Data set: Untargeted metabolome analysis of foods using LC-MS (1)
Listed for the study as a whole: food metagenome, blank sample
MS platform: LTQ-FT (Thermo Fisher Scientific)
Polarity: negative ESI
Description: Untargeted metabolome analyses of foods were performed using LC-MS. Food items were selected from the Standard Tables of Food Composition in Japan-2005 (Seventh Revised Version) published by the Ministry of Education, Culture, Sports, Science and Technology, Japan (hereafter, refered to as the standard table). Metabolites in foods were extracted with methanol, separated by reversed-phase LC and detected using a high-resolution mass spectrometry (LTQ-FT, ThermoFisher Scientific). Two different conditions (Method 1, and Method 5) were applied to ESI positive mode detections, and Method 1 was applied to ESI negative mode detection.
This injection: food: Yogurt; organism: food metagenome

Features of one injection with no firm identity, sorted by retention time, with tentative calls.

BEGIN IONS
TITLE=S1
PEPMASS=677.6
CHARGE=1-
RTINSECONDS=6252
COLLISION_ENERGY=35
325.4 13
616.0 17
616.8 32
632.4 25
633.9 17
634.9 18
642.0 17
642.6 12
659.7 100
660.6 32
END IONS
Reads as inorganic or metal-containing ion. Confidence 0.65.

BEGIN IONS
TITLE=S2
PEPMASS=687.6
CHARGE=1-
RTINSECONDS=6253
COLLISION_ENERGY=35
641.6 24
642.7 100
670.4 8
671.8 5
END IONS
Reads as inorganic or metal-containing ion. Confidence 0.65.

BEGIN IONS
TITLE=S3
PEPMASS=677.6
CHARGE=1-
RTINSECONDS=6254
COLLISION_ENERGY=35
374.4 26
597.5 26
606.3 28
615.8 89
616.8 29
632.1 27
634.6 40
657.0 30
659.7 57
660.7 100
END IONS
Reads as inorganic or metal-containing ion. Confidence 0.65.

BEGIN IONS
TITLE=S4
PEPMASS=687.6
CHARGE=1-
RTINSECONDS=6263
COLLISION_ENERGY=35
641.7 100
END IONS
Reads as inorganic or metal-containing ion. Confidence 0.65.

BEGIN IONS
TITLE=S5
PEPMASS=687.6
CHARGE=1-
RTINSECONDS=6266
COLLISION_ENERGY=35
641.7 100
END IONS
Reads as inorganic or metal-containing ion. Confidence 0.65.

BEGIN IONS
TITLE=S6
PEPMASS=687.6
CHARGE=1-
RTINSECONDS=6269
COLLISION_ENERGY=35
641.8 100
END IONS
Reads as inorganic or metal-containing ion. Confidence 0.65.

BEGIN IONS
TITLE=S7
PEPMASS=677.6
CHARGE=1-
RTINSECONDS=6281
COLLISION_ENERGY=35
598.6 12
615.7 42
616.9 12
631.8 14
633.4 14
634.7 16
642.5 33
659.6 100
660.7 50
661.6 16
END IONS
Reads as inorganic or metal-containing ion. Confidence 0.65.

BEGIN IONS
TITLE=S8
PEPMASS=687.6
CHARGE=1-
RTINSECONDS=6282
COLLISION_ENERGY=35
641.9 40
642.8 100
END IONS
Reads as inorganic or metal-containing ion. Confidence 0.65.

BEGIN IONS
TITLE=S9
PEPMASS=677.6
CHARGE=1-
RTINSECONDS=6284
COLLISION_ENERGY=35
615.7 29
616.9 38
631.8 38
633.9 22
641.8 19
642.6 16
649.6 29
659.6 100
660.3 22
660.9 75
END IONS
Reads as inorganic or metal-containing ion. Confidence 0.65.

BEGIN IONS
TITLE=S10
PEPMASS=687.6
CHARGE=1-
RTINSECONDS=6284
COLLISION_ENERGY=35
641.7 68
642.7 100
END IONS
Reads as inorganic or metal-containing ion. Confidence 0.65.

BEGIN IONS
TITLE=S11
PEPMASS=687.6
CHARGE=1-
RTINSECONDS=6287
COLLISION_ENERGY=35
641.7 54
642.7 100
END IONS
Reads as inorganic or metal-containing ion. Confidence 0.65.

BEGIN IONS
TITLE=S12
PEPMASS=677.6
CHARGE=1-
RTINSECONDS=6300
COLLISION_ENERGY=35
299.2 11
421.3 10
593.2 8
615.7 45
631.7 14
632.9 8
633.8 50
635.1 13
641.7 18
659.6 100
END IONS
Reads as inorganic or metal-containing ion. Confidence 0.65.

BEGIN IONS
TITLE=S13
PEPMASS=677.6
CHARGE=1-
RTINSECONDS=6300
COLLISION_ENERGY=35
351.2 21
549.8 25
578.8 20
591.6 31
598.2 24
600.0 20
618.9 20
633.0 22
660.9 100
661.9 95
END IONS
Reads as inorganic or metal-containing ion. Confidence 0.65.

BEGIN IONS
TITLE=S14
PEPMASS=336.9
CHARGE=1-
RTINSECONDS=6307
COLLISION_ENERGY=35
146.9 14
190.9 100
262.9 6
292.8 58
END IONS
Reads as inorganic or metal-containing ion. A better scan would help confirm this. Confidence 0.78.

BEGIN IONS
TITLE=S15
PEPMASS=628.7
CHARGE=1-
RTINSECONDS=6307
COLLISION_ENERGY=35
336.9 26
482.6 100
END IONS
Reads as inorganic or metal-containing ion. Confidence 0.65.

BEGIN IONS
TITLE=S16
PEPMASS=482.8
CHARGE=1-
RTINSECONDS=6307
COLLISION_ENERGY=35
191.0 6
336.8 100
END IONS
Reads as inorganic or metal-containing ion. Confidence 0.65.

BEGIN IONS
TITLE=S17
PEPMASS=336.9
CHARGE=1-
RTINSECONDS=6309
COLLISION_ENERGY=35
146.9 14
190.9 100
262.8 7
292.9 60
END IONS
Reads as inorganic or metal-containing ion. Confidence 0.65.

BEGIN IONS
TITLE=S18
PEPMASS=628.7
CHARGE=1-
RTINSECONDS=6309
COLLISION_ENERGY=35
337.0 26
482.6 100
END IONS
Reads as inorganic or metal-containing ion. Confidence 0.65.

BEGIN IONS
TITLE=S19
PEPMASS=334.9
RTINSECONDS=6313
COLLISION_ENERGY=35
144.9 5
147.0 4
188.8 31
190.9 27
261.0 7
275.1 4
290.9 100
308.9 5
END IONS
Reads as inorganic or metal-containing ion. Confidence 0.65.

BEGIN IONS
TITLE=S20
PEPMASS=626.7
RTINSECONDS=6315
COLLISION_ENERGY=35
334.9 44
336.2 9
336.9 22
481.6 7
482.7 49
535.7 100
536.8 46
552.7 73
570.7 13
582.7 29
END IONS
Reads as inorganic or metal-containing ion. Confidence 0.65.

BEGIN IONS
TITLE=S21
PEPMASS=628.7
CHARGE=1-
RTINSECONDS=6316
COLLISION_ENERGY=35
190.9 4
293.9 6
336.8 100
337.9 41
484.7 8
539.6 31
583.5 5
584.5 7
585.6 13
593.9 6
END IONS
Reads as inorganic or metal-containing ion. Confidence 0.65.

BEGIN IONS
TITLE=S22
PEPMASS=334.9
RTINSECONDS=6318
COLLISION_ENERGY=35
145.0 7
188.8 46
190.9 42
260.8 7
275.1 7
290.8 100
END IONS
Reads as inorganic or metal-containing ion. Confidence 0.65.

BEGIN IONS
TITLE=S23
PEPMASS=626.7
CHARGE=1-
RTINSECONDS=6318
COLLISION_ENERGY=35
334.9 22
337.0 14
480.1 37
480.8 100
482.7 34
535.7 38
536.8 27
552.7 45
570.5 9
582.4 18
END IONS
Reads as inorganic or metal-containing ion. Confidence 0.65.

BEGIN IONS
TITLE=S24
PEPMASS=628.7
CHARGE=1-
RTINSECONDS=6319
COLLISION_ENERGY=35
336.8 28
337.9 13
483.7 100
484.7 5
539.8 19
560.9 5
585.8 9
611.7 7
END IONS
Reads as inorganic or metal-containing ion. Confidence 0.65.

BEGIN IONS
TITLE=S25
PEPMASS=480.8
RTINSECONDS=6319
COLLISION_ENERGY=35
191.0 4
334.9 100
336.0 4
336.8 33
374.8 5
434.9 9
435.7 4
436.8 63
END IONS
Reads as inorganic or metal-containing ion. Confidence 0.65.

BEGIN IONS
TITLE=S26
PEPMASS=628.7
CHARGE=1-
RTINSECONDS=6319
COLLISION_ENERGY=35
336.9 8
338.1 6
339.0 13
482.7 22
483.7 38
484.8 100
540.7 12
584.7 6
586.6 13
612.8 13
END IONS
Reads as inorganic or metal-containing ion. Confidence 0.65.

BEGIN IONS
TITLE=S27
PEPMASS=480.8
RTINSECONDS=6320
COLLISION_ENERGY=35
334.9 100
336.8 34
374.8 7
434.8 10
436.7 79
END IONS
Reads as inorganic or metal-containing ion. Confidence 0.65.

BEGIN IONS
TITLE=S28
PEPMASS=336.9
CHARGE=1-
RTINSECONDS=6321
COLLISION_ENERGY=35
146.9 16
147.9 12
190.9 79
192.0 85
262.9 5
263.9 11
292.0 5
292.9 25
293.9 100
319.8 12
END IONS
Reads as inorganic or metal-containing ion. Confidence 0.65.

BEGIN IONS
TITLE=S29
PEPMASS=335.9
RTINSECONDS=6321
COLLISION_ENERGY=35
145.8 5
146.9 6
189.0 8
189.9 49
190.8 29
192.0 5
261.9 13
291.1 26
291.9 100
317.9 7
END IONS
Reads as inorganic or metal-containing ion. Confidence 0.65.

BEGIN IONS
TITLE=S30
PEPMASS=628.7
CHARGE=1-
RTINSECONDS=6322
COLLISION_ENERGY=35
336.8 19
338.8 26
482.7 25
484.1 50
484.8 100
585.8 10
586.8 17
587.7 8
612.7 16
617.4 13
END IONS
Reads as inorganic or metal-containing ion. Confidence 0.65.

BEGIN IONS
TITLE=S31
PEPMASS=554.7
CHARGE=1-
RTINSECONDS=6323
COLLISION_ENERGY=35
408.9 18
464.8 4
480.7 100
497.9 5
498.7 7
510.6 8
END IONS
Reads as inorganic or metal-containing ion. Confidence 0.65.

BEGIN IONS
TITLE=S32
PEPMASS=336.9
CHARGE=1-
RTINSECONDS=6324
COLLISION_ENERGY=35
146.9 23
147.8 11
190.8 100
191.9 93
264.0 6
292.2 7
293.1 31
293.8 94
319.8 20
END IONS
Reads as inorganic or metal-containing ion. Confidence 0.65.

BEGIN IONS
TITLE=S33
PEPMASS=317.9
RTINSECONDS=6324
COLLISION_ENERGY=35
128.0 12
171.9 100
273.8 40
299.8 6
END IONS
Reads as inorganic or metal-containing ion. Confidence 0.65.

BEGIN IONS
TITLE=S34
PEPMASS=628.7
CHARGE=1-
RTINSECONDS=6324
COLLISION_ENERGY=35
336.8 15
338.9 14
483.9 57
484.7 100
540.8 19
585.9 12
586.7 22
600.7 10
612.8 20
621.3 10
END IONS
Reads as inorganic or metal-containing ion. Confidence 0.65.
